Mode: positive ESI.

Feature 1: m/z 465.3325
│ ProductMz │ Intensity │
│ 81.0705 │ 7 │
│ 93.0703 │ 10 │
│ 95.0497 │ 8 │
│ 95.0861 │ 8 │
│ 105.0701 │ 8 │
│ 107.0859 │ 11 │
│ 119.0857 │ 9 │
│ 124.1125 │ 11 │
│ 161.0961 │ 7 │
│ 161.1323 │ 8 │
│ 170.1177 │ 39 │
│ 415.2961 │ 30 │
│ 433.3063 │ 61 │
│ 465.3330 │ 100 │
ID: Likely formula C26H44N2O5 ([M+H]+, ion C26H45N2O5+). Elutes at 350 s.
Peak formulas, by exact mass: 465.3330 precursor; 415.2961 C25H39N2O3+ loss of CH6O2; 170.1177 C9H16NO2+; 161.1323 C12H17+; 161.0961 C11H13O+; 124.1125 C8H14N+; 119.0857 C9H11+; 107.0859 C8H11+; 105.0701 C8H9+; 95.0861 C7H11+; 95.0497 C6H7O+; 93.0703 C7H9+; 81.0705 C6H9+

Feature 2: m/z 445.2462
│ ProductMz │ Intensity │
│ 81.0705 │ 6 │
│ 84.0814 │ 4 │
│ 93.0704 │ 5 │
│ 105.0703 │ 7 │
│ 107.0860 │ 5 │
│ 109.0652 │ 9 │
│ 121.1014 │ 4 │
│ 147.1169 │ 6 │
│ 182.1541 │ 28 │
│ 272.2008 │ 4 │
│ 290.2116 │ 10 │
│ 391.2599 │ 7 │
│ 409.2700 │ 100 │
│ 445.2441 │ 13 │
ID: By mass alone: 147.1169 C11H15+, 109.0652 C7H9O+, 105.0703 C8H9+, 81.0705 C6H9+. Elutes at 351 s.

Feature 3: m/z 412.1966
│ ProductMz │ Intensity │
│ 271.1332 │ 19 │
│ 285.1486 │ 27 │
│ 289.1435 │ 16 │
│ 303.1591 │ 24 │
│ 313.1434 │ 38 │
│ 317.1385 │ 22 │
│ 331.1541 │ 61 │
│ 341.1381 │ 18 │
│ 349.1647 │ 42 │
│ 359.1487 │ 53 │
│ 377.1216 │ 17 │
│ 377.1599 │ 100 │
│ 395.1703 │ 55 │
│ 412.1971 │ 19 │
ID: Likely formula C20H26O8 ([M+NH4]+, ion C20H30NO8+). Elutes at 351 s.

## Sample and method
Source given for the study: environmental samples
Mass spectrometer: Q Exactive
Study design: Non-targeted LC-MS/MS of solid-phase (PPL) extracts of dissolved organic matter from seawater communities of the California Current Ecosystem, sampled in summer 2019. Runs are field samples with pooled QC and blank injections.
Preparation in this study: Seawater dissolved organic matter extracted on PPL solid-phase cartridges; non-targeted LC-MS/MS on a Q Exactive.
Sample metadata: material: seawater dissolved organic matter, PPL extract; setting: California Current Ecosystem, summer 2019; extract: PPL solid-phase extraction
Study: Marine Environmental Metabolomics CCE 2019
